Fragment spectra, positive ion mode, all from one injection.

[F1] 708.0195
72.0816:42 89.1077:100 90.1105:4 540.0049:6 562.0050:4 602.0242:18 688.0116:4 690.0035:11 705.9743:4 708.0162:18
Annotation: Mass differences fit H2O to 690.0035. Low-mass fragments fit 89.1077 C4H13N2+, 72.0816 C4H10N+. Formula: undetermined. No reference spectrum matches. Retention 0.2 min.

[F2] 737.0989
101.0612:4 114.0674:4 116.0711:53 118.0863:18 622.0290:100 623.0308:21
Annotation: Low-mass fragments fit 118.0863 C5H12NO2+, 116.0711 C5H10NO2+. Formula: undetermined. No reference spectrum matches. Retention 0.3 min.

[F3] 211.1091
80.0513:14 84.9600:32 94.0289:32[C5H4NO+] 94.0636:11[C6H8N+] 108.0432:10[C6H6NO+] 118.0648:9[C8H8N+ (C2H7NO3 lost)] 120.0811:24[C8H10N+ (C2H5NO3 lost)] 122.0235:100[C6H4NO2+ (C4H11NO lost)] 122.0964:13[C8H12N+ (C2H3NO3 lost)] 152.0355:12[C7H6NO3+ (C3H9N lost)]
Annotation: C10H15N2O3+; most likely C10H14N2O3 as [M+H]+. No structure assigned. Retention 2.8 min.

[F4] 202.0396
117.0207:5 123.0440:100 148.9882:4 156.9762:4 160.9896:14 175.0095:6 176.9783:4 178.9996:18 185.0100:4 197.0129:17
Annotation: Formula candidates: C7H9ClN3O2+, score 0.23. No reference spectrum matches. Retention 2.9 min.

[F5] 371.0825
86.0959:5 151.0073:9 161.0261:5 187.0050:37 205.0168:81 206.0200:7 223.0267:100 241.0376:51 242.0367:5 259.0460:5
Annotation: Formula candidates: C17H15N4O4S+, score 0.15. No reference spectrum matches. Retention 3.5 min.

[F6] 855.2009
207.0655:11[C11H11O4+] 208.0688:4 239.0861:3 351.1023:5 391.1065:3 392.1049:4 550.1607:4 553.1498:55 554.1636:13 855.1966:100[C38H40NaO21+ (precursor)]
Annotation: Tentatively Quercetin 3-(6'''-sinapylglucosyl)(1->2)-galactoside, COc1cc(C=CC(=O)OCC2OC(OC3C(Oc4c(-c5ccc(O)c(O)c5)oc5cc(O)cc(O)c5c4=O)OC(CO)C(O)C3O)C(O)C(O)C2O)cc(OC)c1O or a related isomer (C38H40O21, [M+Na]+). Retention 3.6 min.
Candidates for C38H40O21 [M+Na]+, with the chance of each: Quercetin 3-(6'''-sinapylglucosyl)(1->2)-galactoside, COc1cc(C=CC(=O)OCC2OC(OC3C(Oc4c(-c5ccc(O)c(O)c5)oc5cc(O)cc(O)c5c4=O)OC(CO)C(O)C3O)C(O)C(O)C2O)cc(OC)c1O 0.28; COc1cc(C=CC(=O)OCC2OC(Oc3c(-c4ccc(O)c(O)c4)oc4cc(O)cc(O)c4c3=O)C(OC3OC(CO)C(O)C(O)C3O)C(O)C2O)cc(OC)c1O (in silico) 0.03; not listed 0.69

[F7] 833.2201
127.0378:5[C6H7O3+] 207.0650:100[C11H11O4+] 208.0684:14 225.0758:5[C11H13O5+] 291.0854:4 303.0483:31[C15H11O7+] 351.1055:31[C17H19O8+] 352.1113:7 369.1174:57[C17H21O9+] 370.1185:9
Annotation: Tentatively Quercetin 3-(6'''-sinapylglucosyl)(1->2)-galactoside, COc1cc(C=CC(=O)OCC2OC(OC3C(Oc4c(-c5ccc(O)c(O)c5)oc5cc(O)cc(O)c5c4=O)OC(CO)C(O)C3O)C(O)C(O)C2O)cc(OC)c1O or a related isomer (C38H40O21, [M+H]+). Class: Flavonoids. Retention 3.6 min.
Candidates for C38H40O21 [M+H]+, with the chance of each: Quercetin 3-(6'''-sinapylglucosyl)(1->2)-galactoside, COc1cc(C=CC(=O)OCC2OC(OC3C(Oc4c(-c5ccc(O)c(O)c5)oc5cc(O)cc(O)c5c4=O)OC(CO)C(O)C3O)C(O)C(O)C2O)cc(OC)c1O 0.22; COc1cc(C=CC(=O)OC2C(OC3C(Oc4c(-c5ccc(O)c(O)c5)oc5cc(O)cc(O)c5c4=O)OC(CO)C(O)C3O)OC(CO)C(O)C2O)cc(OC)c1O (in silico) 0.04; COc1cc(C=CC(=O)OCC2OC(Oc3c(-c4ccc(O)c(O)c4)oc4cc(O)cc(O)c4c3=O)C(OC3OC(CO)C(O)C(O)C3O)C(O)C2O)cc(OC)c1O (in silico) 0.04; not listed 0.70

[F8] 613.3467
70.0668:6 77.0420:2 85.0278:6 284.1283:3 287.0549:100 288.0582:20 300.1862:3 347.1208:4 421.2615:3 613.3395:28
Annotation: Tentative composition C26H54NaO14+. Another ion of the same compound would help confirm this. Retention 3.6 min.

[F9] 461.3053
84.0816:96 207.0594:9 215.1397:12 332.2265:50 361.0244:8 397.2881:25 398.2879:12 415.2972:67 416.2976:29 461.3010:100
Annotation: Mass differences fit CH2O2 to 415.2972, CH2O2 + H2O to 397.2881. Low-mass fragments fit 84.0816 C5H10N+. Often a marker: 84.0816 (lysine or pipecolate immonium); isomers are possible. Formula: undetermined. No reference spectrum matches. Retention 3.6 min.

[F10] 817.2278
127.0393:5[C6H7O3+] 175.0371:2 207.0651:100[C11H11O4+] 208.0682:15 287.0550:25[C15H11O6+] 288.0563:4 351.1074:23[C17H19O8+] 352.1108:4 369.1178:40[C17H21O9+] 370.1204:11
Annotation: Tentatively COc1cc(C=CC(=O)OC2C(OC3C(CO)OC(Oc4c(-c5ccc(O)cc5)oc5cc(O)cc(O)c5c4=O)C(O)C3O)OC(CO)C(O)C2O)cc(OC)c1O or a related isomer (C38H40O20, [M+H]+). Retention 3.7 min.
Candidates for C38H40O20 [M+H]+, with the chance of each: COc1cc(C=CC(=O)OC2C(OC3C(Oc4c(-c5ccc(O)cc5)oc5cc(O)cc(O)c5c4=O)OC(CO)C(O)C3O)OC(CO)C(O)C2O)cc(OC)c1O 0.24; COc1cc(C=CC(=O)OCC2OC(Oc3c(-c4ccc(O)cc4)oc4cc(OC5OC(CO)C(O)C(O)C5O)cc(O)c4c3=O)C(O)C(O)C2O)cc(OC)c1O 0.11; COc1cc(C=CC(=O)OC2C(Oc3c(-c4ccc(OC5OC(CO)C(O)C(O)C5O)cc4)oc4cc(O)cc(O)c4c3=O)OC(CO)C(O)C2O)cc(OC)c1O 0.06; COc1cc(C=CC(=O)OC2C(OC3C(CO)OC(Oc4c(-c5ccc(O)cc5)oc5cc(O)cc(O)c5c4=O)C(O)C3O)OC(CO)C(O)C2O)cc(OC)c1O 0.05; not listed 0.54

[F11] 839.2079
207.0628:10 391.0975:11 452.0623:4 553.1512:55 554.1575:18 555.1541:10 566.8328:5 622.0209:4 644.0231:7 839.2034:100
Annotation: Tentatively COc1cc(C=CC(=O)OC2C(OC3C(CO)OC(Oc4c(-c5ccc(O)cc5)oc5cc(O)cc(O)c5c4=O)C(O)C3O)OC(CO)C(O)C2O)cc(OC)c1O or a related isomer (C38H40O20, [M+Na]+). Class: Flavonoids. Another ion of the same compound would help confirm this. Retention 3.7 min.

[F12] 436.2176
131.0481:17[C9H7O+] 133.0651:11[C9H9O+] 145.0629:28[C10H9O+] 147.0784:18[C10H11O+] 157.0654:11[C11H9O+] 203.1407:14[C14H19O+] 279.1732:42[C20H23O+] 297.1845:100 298.1867:15 315.1958:24
Annotation: Tentative composition C23H34NO5S+. Retention 4.1 min.

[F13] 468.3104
110.0716:79[C5H8N3+] 119.0877:5 156.0766:100[C6H10N3O2+] 157.0760:5[C10H9N2+] 269.1211:5 285.1570:16 343.1636:11 344.1715:49 345.1765:7 402.2688:6
Annotation: Tentative composition C24H42N3O6+. Retention 4.2 min.

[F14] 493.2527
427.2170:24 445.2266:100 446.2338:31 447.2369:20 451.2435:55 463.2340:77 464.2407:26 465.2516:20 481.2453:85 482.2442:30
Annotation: Mass differences fit CO to 465.2516, CH2O to 463.2340. Formula: undetermined. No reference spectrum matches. Retention 5.1 min.

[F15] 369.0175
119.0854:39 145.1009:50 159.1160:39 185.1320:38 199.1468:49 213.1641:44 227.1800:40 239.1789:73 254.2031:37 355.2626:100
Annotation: Formula: undetermined. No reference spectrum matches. Retention 5.4 min.

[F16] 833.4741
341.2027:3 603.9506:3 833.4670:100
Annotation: Ion formula C43H70NaO14+; adduct and structure open. Another ion of the same compound would help confirm this. Retention 5.6 min.

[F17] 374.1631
240.0647:27[C14H10NO3+] 250.0492:16 268.0601:100 269.0609:15 296.0894:31[C17H14NO4+ (C3H10O2 lost)] 300.0853:15[C16H14NO5+ (C4H10O lost)] 303.0758:15 318.0982:59[C16H16NO6+ (C4H8 lost)] 346.1292:33[C18H20NO6+ (C2H4 lost)] 374.1613:14[C20H24NO6+ (precursor)]
Annotation: Tentative composition C20H24NO6+. Retention 5.7 min.

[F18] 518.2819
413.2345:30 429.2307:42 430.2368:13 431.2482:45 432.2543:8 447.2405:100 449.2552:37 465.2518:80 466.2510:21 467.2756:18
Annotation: Formula candidates: C25H46NO6P2+, score 0.12. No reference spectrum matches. Retention 6.0 min.

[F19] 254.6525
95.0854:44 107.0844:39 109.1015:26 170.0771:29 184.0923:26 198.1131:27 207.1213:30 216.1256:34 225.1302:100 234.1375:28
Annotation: Formula: undetermined. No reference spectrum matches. Retention 6.3 min.

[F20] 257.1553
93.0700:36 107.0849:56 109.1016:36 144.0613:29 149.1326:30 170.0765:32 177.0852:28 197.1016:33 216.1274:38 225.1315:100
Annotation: Low-mass fragments fit 149.1326 C11H17+, 109.1016 C8H13+, 93.0700 C7H9+. Formula: undetermined. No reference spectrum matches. Retention 6.3 min.

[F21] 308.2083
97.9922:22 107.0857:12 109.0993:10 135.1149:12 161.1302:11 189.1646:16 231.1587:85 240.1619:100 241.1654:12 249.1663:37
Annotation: Low-mass fragments fit 107.0857 C8H11+. Formula: undetermined. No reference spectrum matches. Retention 7.7 min.

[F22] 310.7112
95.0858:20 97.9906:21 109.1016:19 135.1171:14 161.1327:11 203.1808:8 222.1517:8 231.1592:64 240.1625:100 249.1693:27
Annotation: Low-mass fragments fit 109.1016 C8H13+, 95.0858 C7H11+. Formula: undetermined. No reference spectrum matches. Retention 7.7 min.

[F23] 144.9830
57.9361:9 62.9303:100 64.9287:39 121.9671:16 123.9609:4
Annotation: Reads as inorganic or metal-containing ion. Retention 13.0 min.

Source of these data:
Organism or sample type: Homo sapiens
MS platform: maXis
Run details: clinical group: Crohn's disease; material: feces
Dataset: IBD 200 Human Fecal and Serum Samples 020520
Keywords: human, fecal, IBD
MassIVE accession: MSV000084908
